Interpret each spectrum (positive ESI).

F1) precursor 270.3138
strong (>30%): 270.3135 [C18H40N+ precursor] 186.2197 [C12H28N+ (loss of C6H12)]
weak (<5%): 184.2016 187.2245 230.1370 102.1253 148.0846 100.1102 [C6H14N+ (loss of C12H26)]
Interpretation: Ion formula C18H40N+; adduct and structure open. Likely class: Organonitrogen compounds. A better scan would help confirm this. (p = 0.98). It comes off at 727 s.

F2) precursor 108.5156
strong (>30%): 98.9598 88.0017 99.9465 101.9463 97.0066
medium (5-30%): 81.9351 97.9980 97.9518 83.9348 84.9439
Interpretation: Reads as inorganic or metal-containing ion. (p = 0.80). It comes off at 734 s.

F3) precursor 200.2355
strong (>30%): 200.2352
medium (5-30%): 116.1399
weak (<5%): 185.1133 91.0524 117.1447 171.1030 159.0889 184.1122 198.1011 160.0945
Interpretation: Ion formula C13H30N+; adduct and structure open. A better scan would help confirm this. It comes off at 726 s.

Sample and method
Source: Homo sapiens
MS platform: maXis
Preparation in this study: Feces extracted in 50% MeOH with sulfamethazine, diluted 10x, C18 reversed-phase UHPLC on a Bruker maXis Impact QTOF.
Sample metadata: method: C18 RP-UHPLC, Bruker maXis Impact; material: feces; clinical group: HIV infection with opioid and methamphetamine addiction; extract: 50% methanol; treatment: no buffer
Data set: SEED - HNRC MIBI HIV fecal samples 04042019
